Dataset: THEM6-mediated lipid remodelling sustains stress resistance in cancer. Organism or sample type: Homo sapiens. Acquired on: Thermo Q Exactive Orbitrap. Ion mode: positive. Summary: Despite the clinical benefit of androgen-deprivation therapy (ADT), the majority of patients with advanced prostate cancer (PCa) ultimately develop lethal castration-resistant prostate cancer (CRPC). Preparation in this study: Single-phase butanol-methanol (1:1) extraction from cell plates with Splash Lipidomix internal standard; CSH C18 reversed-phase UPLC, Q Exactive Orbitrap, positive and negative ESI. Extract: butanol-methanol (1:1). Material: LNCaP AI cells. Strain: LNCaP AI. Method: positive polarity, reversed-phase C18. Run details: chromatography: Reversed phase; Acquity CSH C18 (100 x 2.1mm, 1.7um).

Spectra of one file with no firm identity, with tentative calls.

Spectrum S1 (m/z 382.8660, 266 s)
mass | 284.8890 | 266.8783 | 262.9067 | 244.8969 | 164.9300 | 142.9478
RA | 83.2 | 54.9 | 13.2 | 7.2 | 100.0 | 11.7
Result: Reads as inorganic or metal-containing ion. Estimated probability 0.80.

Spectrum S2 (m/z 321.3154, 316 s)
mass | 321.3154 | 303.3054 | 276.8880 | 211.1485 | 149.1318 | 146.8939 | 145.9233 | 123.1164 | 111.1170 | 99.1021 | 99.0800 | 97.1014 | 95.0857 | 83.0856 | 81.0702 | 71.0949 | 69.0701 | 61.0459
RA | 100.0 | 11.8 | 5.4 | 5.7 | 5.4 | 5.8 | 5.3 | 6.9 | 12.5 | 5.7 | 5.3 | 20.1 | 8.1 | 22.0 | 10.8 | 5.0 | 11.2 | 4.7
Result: Ion formula C22H41O+; adduct and structure open. Estimated probability 0.99.
Peak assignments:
m/z 69.0701 C5H9+
m/z 81.0702 C6H9+
m/z 83.0856 C6H11+
m/z 95.0857 C7H11+
m/z 97.1014 C7H13+
m/z 99.0800 C6H11O+
m/z 111.1170 C8H15+
m/z 123.1164 C9H15+
m/z 149.1318 C11H17+
m/z 303.3054 C22H39+ (H2O lost)
m/z 321.3154 C22H41O+ (precursor)

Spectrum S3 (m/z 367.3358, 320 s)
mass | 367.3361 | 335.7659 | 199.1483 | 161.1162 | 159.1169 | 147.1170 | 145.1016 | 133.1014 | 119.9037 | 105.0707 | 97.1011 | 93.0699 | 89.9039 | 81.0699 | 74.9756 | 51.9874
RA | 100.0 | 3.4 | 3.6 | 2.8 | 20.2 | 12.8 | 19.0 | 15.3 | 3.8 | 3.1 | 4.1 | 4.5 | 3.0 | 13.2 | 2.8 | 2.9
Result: Likely formula C27H46O2 ([M+H-2H2O]+, ion C27H43+). Likely class: Steroids and steroid derivatives. Estimated probability 0.77.
Structure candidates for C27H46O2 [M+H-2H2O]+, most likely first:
7alpha-Hydroxycholesterol, CC(C)CCCC(C)C1CCC2C3C(O)C=C4CC(O)CCC4(C)C3CCC12C: 0.11
CC(C)CCCC(C)C1CCC2(O)C3CC=C4CC(O)CCC4(C)C3CCC12C: 0.10
cholest-5-ene-3beta,24-diol, CC(C)C(O)CCC(C)C1CCC2C3CC=C4CC(O)CCC4(C)C3CCC12C: 0.06
20S-Hydroxycholesterol, CC(C)CCCC(C)(O)C1CCC2C3CC=C4CC(O)CCC4(C)C3CCC21C: 0.06
something else: 0.67
Peak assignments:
m/z 81.0699 C6H9+
m/z 93.0699 C7H9+
m/z 97.1011 C7H13+
m/z 105.0707 C8H9+
m/z 133.1014 C10H13+
m/z 145.1016 C11H13+
m/z 147.1170 C11H15+
m/z 159.1169 C12H15+
m/z 199.1483 C15H19+
m/z 367.3361 C27H43+ (precursor)

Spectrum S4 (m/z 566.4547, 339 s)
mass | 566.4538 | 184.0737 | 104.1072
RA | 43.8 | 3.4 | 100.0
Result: Probably LPC O-22:0, C30H64NO6P, as [M+H]+. Estimated probability 0.80.
Peak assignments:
m/z 104.1072 C5H14NO+
m/z 566.4538 C30H65NO6P+ (precursor)

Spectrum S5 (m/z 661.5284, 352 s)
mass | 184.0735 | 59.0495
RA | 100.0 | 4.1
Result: Probably SM 31:1;O2, C36H73N2O6P, as [M+H]+. Estimated probability 0.88.
Peak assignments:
m/z 59.0495 C3H7O+
m/z 184.0735 C5H15NO4P+

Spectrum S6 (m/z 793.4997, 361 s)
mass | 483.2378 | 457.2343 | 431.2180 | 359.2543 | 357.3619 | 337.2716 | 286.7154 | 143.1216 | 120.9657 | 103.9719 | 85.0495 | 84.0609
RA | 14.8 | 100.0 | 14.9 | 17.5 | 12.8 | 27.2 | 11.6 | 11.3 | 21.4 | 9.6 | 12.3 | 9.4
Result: Ion formula probably C42H75NaO10P+. Estimated probability 0.74.
Peak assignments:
m/z 337.2716 C19H38NaO3+

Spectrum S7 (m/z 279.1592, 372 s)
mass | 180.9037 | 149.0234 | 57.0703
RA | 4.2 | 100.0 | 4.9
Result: Tentatively Dibutyl phthalate, CCCCOC(=O)c1ccccc1C(=O)OCCCC or a related isomer (C16H22O4, [M+H]+). Likely class: Benzene and substituted derivatives. Estimated probability 0.67.
Structure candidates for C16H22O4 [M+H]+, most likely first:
Dibutyl phthalate, CCCCOC(=O)c1ccccc1C(=O)OCCCC: 0.67
Diisobutyl phthalate, CC(C)COC(=O)c1ccccc1C(=O)OCC(C)C: 0.09
something else: 0.24
Peak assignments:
m/z 57.0703 C4H9+
m/z 149.0234 C8H5O3+

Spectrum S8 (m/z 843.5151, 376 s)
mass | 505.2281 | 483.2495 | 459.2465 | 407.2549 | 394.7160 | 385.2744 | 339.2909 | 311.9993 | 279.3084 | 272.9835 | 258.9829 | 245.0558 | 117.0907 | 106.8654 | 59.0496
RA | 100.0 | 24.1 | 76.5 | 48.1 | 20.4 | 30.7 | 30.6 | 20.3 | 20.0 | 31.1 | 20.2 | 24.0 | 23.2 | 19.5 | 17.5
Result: Ion formula probably C46H77NaO10P+. Likely class: Glycerophospholipids. Estimated probability 0.75.
Peak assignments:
m/z 59.0496 C3H7O+
m/z 117.0907 C6H13O2+
m/z 245.0558 C8H15NaO5P+
m/z 258.9829 C3H9NaO10P+
m/z 339.2909 C21H39O3+
m/z 385.2744 C25H37O3+

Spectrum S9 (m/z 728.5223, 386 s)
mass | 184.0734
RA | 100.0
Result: Likely formula C40H74NO8P ([M+H]+, ion C40H75NO8P+). Estimated probability 0.90.
Peak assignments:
m/z 184.0734 C5H15NO4P+

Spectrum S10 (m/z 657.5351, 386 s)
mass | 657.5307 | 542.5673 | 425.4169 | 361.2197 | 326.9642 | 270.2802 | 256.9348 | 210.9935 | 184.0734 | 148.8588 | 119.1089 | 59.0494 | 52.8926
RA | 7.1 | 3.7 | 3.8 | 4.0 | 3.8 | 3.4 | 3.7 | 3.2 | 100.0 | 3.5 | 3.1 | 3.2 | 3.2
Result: Ion formula probably C37H74N2O5P+. Another ion of the same compound would help confirm this. Estimated probability 0.85.
Peak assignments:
m/z 184.0734 C5H15NO4P+
m/z 657.5307 C37H74N2O5P+ (precursor)

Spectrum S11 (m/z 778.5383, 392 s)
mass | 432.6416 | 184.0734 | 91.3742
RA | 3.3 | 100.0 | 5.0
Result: Likely formula C44H76NO8P ([M+H]+, ion C44H77NO8P+). Likely class: Glycerophospholipids. Estimated probability 0.93.
Peak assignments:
m/z 184.0734 C5H15NO4P+

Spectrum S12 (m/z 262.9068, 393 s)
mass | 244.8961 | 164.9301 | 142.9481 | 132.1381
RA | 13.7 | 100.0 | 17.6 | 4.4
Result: Reads as inorganic or metal-containing ion. Estimated probability 0.80.

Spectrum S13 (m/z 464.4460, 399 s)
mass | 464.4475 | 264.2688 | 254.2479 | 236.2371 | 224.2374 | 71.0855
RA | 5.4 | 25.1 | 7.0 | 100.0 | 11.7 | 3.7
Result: Tentatively the lipid Cer 30:1;O2 (C30H59NO3, [M+H-H2O]+). Estimated probability 0.58.
Peak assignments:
m/z 224.2374 C15H30N+
m/z 236.2371 C16H30N+
m/z 254.2479 C16H32NO+
m/z 264.2688 C18H34N+
m/z 464.4475 C30H58NO2+ (precursor)

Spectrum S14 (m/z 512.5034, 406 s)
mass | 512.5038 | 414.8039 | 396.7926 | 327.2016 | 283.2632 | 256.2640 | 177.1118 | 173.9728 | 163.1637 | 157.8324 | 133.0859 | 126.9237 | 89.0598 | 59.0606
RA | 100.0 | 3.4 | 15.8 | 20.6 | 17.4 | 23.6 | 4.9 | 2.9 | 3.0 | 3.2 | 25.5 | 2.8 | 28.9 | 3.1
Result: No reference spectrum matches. No confident formula. Low-mass fragments fit 133.0859 C6H13O3+, 89.0598 C4H9O2+, 59.0606 C2H7N2+. Often a marker: 133.0859 (polyethylene glycol unit), 89.0598 (polyethylene glycol unit); isomers are possible.

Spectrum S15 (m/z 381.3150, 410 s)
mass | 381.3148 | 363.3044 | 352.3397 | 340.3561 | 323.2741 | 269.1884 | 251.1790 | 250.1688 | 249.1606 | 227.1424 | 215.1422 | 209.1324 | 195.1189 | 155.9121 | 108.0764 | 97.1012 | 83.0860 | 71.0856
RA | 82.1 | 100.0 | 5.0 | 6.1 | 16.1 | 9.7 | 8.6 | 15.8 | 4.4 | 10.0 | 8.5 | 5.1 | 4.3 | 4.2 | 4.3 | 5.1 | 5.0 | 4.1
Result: Ion formula probably C27H41O+. Estimated probability 0.74.
Peak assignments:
m/z 71.0856 C5H11+
m/z 83.0860 C6H11+
m/z 97.1012 C7H13+
m/z 209.1324 C16H17+
m/z 227.1424 C16H19O+
m/z 251.1790 C19H23+
m/z 323.2741 C24H35+ (C3H6O lost)
m/z 363.3044 C27H39+ (H2O lost)
m/z 381.3148 C27H41O+ (precursor)
